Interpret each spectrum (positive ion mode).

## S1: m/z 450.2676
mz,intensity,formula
450.2701,100,C25H40NO4S+ precursor
151.0757,97,C9H11O2+
201.1640,83,C15H21+
126.0220,75,C2H8NO3S+
283.2418,67,C21H31+
325.2523,65,C23H33O+
161.1331,42,C12H17+
175.1486,36,C13H19+
147.1170,35,C11H15+
135.1168,31,C10H15+
159.1173,28,C12H15+
121.1013,27,C9H13+
133.1013,26,C10H13+
109.1013,25,C8H13+
-> Composition C25H40NO4S+; not identified further. Likely class: Steroids and steroid derivatives. A better scan would help confirm this. Confidence 0.97. Retention time: 4.2 min.

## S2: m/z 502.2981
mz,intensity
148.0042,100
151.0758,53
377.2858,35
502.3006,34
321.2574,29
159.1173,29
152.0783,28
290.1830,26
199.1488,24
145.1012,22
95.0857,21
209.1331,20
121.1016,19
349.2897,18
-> By mass alone: 159.1173 C12H15+, 151.0758 C9H11O2+, 145.1012 C11H13+, 121.1016 C9H13+, 95.0857 C7H11+. Formula: undetermined. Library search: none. Retention time: 4.4 min.

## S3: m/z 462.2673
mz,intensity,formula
126.0221,100,C2H8NO3S+
337.2527,68,C24H33O+
462.2678,52,C26H40NO4S+ precursor
319.2422,42,C24H31+
209.1328,40,C16H17+
227.1435,33,C16H19O+
208.0641,24,C7H14NO4S+
199.1483,21,C15H19+
159.1170,19,C12H15+
213.1641,18,C16H21+
227.1789,16,C17H23+
185.1327,12,C14H17+
107.0857,11,C8H11+
211.1482,10,C16H19+
-> Tentative composition C26H40NO4S+. Confidence 0.64. Retention time: 4.4 min.

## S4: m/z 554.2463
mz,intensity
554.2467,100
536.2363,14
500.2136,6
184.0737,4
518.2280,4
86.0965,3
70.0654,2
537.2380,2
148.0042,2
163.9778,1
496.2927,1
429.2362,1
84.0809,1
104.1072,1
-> Precursor loses H2O to 536.2363, 3 H2O to 500.2136. By mass alone: 86.0965 C5H12N+, 70.0654 C4H8N+. Commonly read as 70.0654 (proline immonium), though other structures fit. Formula: undetermined. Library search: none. Retention time: 4.4 min.

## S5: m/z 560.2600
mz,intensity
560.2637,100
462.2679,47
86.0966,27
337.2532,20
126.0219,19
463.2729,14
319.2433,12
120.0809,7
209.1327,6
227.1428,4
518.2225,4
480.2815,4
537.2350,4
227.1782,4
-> By mass alone: 120.0809 C8H10N+, 86.0966 C5H12N+. Commonly read as 86.0966 (leucine or isoleucine immonium), though other structures fit. Formula: undetermined. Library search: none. Retention time: 4.4 min.

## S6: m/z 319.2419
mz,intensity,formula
319.2424,100,C24H31+ precursor
209.1328,38,C16H17+
223.1485,4,C17H19+ (loss of C7H12)
263.1799,4,C20H23+ (loss of C4H8)
237.1644,3,C18H21+ (loss of C6H10)
210.1362,3,
211.1490,2,C16H19+
95.0857,2,C7H11+
249.1638,2,C19H21+ (loss of C5H10)
81.0701,2,C6H9+
107.0855,2,C8H11+
159.1171,2,C12H15+
225.1643,2,C17H21+ (loss of C7H10)
277.1961,1,
-> Tentative composition C24H31+. A better scan would help confirm this. Confidence 0.74. Retention time: 4.2 min.

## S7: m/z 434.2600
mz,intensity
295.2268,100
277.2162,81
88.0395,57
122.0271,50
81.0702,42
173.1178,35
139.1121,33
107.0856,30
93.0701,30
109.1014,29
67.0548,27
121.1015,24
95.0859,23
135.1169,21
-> By mass alone: 173.1178 C9H17O3+, 139.1121 C9H15O+, 135.1169 C10H15+, 121.1015 C9H13+, 109.1014 C8H13+, 107.0856 C8H11+, 95.0859 C7H11+, 93.0701 C7H9+, 88.0395 C3H6NO2+, 81.0702 C6H9+, 67.0548 C5H7+. Formula: undetermined. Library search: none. Retention time: 4.4 min.

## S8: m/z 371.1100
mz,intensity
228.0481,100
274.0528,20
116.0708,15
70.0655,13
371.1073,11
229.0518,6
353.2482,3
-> By mass alone: 116.0708 C5H10NO2+, 70.0655 C4H8N+. Tentative formulas, best first: C16H23N2O4S2+, score 0.26. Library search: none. Retention time: 4.4 min.

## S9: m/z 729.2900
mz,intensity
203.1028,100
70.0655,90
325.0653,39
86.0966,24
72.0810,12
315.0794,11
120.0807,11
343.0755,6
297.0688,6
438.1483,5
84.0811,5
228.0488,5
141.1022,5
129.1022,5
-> By mass alone: 120.0807 C8H10N+, 86.0966 C5H12N+, 84.0811 C5H10N+, 72.0810 C4H10N+, 70.0655 C4H8N+. Commonly read as 86.0966 (leucine or isoleucine immonium), 70.0655 (proline immonium), though other structures fit. Formula: undetermined. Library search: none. Retention time: 4.4 min.

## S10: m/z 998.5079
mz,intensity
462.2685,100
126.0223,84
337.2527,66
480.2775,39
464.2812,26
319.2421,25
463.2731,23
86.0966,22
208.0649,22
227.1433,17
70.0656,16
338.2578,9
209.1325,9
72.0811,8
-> By mass alone: 86.0966 C5H12N+, 72.0811 C4H10N+, 70.0656 C4H8N+. Commonly read as 86.0966 (leucine or isoleucine immonium), 70.0656 (proline immonium), though other structures fit. Formula: undetermined. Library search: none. Retention time: 4.3 min.

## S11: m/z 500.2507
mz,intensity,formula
151.0756,100,C9H11O2+
289.1798,65,C18H25O3+
126.0221,60,
463.2709,40,
191.1069,36,C12H15O2+
338.2563,35,
464.2692,20,
320.2457,18,
271.1693,17,C18H23O2+
337.2532,15,
128.0179,15,
141.0185,14,C6H5O4+
209.1330,13,C16H17+
210.1359,12,
-> C24H38NO10+; most likely C24H34O10 as [M+NH4]+. No structure assigned. Confidence 0.70. Retention time: 4.2 min.

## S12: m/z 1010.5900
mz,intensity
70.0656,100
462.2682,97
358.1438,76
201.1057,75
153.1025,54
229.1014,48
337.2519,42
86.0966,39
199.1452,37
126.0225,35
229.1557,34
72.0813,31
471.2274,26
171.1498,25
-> By mass alone: 171.1498 C9H19N2O+, 153.1025 C8H13N2O+, 86.0966 C5H12N+, 72.0813 C4H10N+, 70.0656 C4H8N+. Commonly read as 86.0966 (leucine or isoleucine immonium), 70.0656 (proline immonium), though other structures fit. Formula: undetermined. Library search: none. Retention time: 4.2 min.

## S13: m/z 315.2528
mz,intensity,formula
95.0856,100,C7H11+
279.2317,94,C18H31O2+ (loss of 2 H2O)
81.0702,82,C6H9+
109.1016,59,C8H13+
67.0546,48,C5H7+
261.2217,42,C18H29O+ (loss of 3 H2O)
85.0286,41,C4H5O2+
147.1170,30,C11H15+
121.1013,29,C9H13+
69.0704,27,C5H9+
107.0859,25,C8H11+
93.0702,22,C7H9+
123.1170,21,C9H15+
149.1327,20,C11H17+
-> Tentatively the lipid FA 18:1;O2 (C18H34O4, [M+H]+). Confidence 0.53. Retention time: 4.3 min.

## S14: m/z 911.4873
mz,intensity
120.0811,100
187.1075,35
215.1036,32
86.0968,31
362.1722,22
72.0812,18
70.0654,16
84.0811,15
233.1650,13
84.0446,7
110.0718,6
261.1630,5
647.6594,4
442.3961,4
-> By mass alone: 120.0811 C8H10N+, 86.0968 C5H12N+, 84.0811 C5H10N+, 84.0446 C4H6NO+, 72.0812 C4H10N+, 70.0654 C4H8N+. Commonly read as 120.0811 (phenylalanine immonium), 86.0968 (leucine or isoleucine immonium), 70.0654 (proline immonium), though other structures fit. Formula: undetermined. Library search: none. Retention time: 4.2 min.

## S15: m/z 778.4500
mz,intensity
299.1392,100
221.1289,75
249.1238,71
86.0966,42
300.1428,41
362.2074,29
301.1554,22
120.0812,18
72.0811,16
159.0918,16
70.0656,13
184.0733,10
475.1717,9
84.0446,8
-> By mass alone: 159.0918 C10H11N2+, 120.0812 C8H10N+, 86.0966 C5H12N+, 84.0446 C4H6NO+, 72.0811 C4H10N+, 70.0656 C4H8N+. Commonly read as 159.0918 (tryptophan immonium), 120.0812 (phenylalanine immonium), though other structures fit. Formula: undetermined. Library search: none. Retention time: 4.3 min.

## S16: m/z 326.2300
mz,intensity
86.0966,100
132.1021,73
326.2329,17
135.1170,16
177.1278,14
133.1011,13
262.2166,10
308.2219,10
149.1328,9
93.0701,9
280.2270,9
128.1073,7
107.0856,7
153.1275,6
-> By mass alone: 132.1021 C6H14NO2+, 128.1073 C7H14NO+, 107.0856 C8H11+, 93.0701 C7H9+, 86.0966 C5H12N+. Commonly read as 86.0966 (leucine or isoleucine immonium), though other structures fit. Formula: undetermined. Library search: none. Retention time: 4.2 min.

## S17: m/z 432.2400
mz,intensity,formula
413.2891,100,
88.0395,99,C3H6NO2+
338.2559,89,
76.0396,87,C2H6NO2+
320.2456,65,
158.0817,35,C7H12NO3+
210.1358,34,
228.1466,34,
414.2893,30,
209.1334,29,C16H17+
125.0959,29,C8H13O+
122.0270,27,C3H8NO2S+
107.0857,26,C8H11+
214.1680,25,
-> Tentative composition C21H38NO6S+. A better scan would help confirm this. Confidence 0.66. Retention time: 4.4 min.

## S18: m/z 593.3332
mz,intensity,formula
344.1731,100,C19H24N2O4+•
343.1660,42,C19H23N2O4+
180.1019,19,C10H14NO2+
593.3357,16,C33H45N4O6+ precursor
301.1075,15,C17H17O5+
468.2495,14,C26H34N3O5+
345.1765,9,
86.0968,8,C5H12N+
285.1587,7,
303.1705,7,C17H23N2O3+
469.2555,6,
177.0547,4,C10H9O3+
271.1436,4,
-> C33H45N4O6+; most likely C33H44N4O6 as [M+H]+. No structure assigned. Likely class: Tetrapyrroles and derivatives. Confidence 0.73. Retention time: 4.4 min.
Structure candidates for C33H44N4O6 [M+H]+, most likely first: CCC1=C(C)C(Cc2[nH]c(C=C3N=C(CC4NC(=O)C(C)C4CC)C(C)=C3CCC(=O)O)c(CCC(=O)O)c2C)NC1=O (in silico): 0.16; not listed: 0.84

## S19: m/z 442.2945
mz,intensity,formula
177.0548,100,C10H9O3+
106.0500,33,C3H8NO3+
337.2531,32,C24H33O+
178.0583,25,
145.0291,23,C9H5O2+
319.2439,22,C24H31+
265.1565,21,
442.2970,17,C27H40NO4+ precursor
149.0961,6,C10H13O+
266.1580,6,
213.1655,6,
209.1331,5,C16H17+
60.0449,5,C2H6NO+
243.2118,5,C18H27+
-> Tentative composition C27H40NO4+. Confidence 0.71. Retention time: 4.3 min.

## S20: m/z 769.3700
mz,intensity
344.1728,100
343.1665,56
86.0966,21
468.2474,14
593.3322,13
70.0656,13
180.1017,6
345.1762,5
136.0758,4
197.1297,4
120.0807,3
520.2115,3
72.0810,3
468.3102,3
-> By mass alone: 86.0966 C5H12N+, 70.0656 C4H8N+. Commonly read as 86.0966 (leucine or isoleucine immonium), though other structures fit. Formula: undetermined. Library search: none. Retention time: 4.2 min.

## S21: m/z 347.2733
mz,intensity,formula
347.2740,100,C26H35+ precursor
265.1959,24,C20H25+ (loss of C6H10)
279.2104,11,C21H27+ (loss of C5H8)
291.2107,11,C22H27+ (loss of C4H8)
239.1795,9,C18H23+
251.1791,8,C19H23+ (loss of C7H12)
95.0857,8,C7H11+
237.1640,7,C18H21+
83.0859,4,C6H11+
107.0854,4,C8H11+
305.2266,4,C23H29+ (loss of C3H6)
223.1484,3,C17H19+
181.1005,3,C14H13+
183.1171,3,C14H15+
-> Tentative composition C26H35+. A better scan would help confirm this. Confidence 0.78. Retention time: 4.4 min.

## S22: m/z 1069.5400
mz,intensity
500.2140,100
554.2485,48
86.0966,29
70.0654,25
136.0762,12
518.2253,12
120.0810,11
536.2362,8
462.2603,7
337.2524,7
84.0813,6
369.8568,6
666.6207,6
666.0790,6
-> By mass alone: 136.0762 C8H10NO+, 120.0810 C8H10N+, 86.0966 C5H12N+, 84.0813 C5H10N+, 70.0654 C4H8N+. Commonly read as 86.0966 (leucine or isoleucine immonium), 70.0654 (proline immonium), though other structures fit. Formula: undetermined. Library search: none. Retention time: 4.2 min.

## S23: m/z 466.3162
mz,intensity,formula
126.0222,100,
412.2849,63,C26H38NO3+ (loss of 3 H2O)
337.2525,47,C24H33O+
128.0180,46,
340.2722,28,
81.0701,27,C6H9+
161.1328,27,C12H17+
209.1328,27,C16H17+
76.0396,26,C2H6NO2+
338.2562,26,
202.1678,26,
319.2427,25,C24H31+
95.0856,24,C7H11+
159.1172,23,C12H15+
-> Composition C26H44NO6+; not identified further. Likely class: Steroids and steroid derivatives. Confidence 1.00. Retention time: 4.5 min.

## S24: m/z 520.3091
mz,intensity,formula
148.0041,100,
126.0221,32,C2H8NO3S+
269.1901,17,C19H25O+
395.2962,14,C22H44NaO2S+
253.1951,14,C19H25+
377.2847,13,C22H42NaOS+
502.2522,13,
395.2545,11,
484.2498,10,
159.1170,10,C12H15+
95.0856,9,C7H11+
211.1485,8,
161.1328,7,C12H17+
367.2994,7,C26H39O+
-> Tentative composition C27H47NNaO5S+. A better scan would help confirm this. Confidence 0.66. Retention time: 4.4 min.

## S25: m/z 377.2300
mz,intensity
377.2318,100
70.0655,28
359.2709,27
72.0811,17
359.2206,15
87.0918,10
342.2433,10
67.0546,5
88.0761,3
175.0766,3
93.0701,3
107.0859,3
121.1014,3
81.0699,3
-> Precursor loses H2O to 359.2206. By mass alone: 121.1014 C9H13+, 107.0859 C8H11+, 93.0701 C7H9+, 88.0761 C4H10NO+, 87.0918 C4H11N2+, 81.0699 C6H9+, 72.0811 C4H10N+, 70.0655 C4H8N+, 67.0546 C5H7+. Commonly read as 70.0655 (proline immonium), though other structures fit. Formula: undetermined. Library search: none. Retention time: 4.4 min.

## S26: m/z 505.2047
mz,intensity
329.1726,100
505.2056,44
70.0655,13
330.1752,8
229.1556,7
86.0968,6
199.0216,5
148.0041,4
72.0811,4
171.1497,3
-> Precursor loses C6H8O6 to 329.1726. By mass alone: 86.0968 C5H12N+, 70.0655 C4H8N+. Formula: undetermined. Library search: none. Retention time: 4.3 min.

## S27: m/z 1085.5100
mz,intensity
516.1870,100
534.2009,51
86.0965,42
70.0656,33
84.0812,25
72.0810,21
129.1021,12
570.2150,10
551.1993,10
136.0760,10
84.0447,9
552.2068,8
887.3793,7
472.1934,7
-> By mass alone: 136.0760 C8H10NO+, 129.1021 C6H13N2O+, 86.0965 C5H12N+, 84.0812 C5H10N+, 84.0447 C4H6NO+, 72.0810 C4H10N+, 70.0656 C4H8N+. Commonly read as 86.0965 (leucine or isoleucine immonium), 84.0812 (lysine or pipecolate immonium), 70.0656 (proline immonium), though other structures fit. Formula: undetermined. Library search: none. Retention time: 4.3 min.

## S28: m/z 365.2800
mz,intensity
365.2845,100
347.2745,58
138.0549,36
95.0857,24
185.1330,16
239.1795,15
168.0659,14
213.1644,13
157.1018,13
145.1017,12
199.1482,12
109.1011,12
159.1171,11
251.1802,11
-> By mass alone: 168.0659 C8H10NO3+, 159.1171 C12H15+, 157.1018 C12H13+, 145.1017 C11H13+, 138.0549 C7H8NO2+, 109.1011 C8H13+, 95.0857 C7H11+. Formula: undetermined. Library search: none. Retention time: 4.4 min.

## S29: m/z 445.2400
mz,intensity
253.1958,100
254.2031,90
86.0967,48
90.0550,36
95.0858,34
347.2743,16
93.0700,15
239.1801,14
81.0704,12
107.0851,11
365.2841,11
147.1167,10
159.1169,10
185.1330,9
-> Precursor loses SO3 to 365.2841. By mass alone: 159.1169 C12H15+, 147.1167 C11H15+, 107.0851 C8H11+, 95.0858 C7H11+, 93.0700 C7H9+, 90.0550 C3H8NO2+, 86.0967 C5H12N+, 81.0704 C6H9+. Commonly read as 86.0967 (leucine or isoleucine immonium), though other structures fit. Formula: undetermined. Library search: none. Retention time: 4.4 min.

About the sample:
Organism: Mus musculus
MS platform: Q Exactive
Study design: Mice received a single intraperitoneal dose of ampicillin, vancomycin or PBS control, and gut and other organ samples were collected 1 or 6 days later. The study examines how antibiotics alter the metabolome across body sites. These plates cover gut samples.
Extract: methanol-water (1:1)
Method: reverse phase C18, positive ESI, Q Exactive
Title: ABX 3D Mouse Plates 1-16
Repository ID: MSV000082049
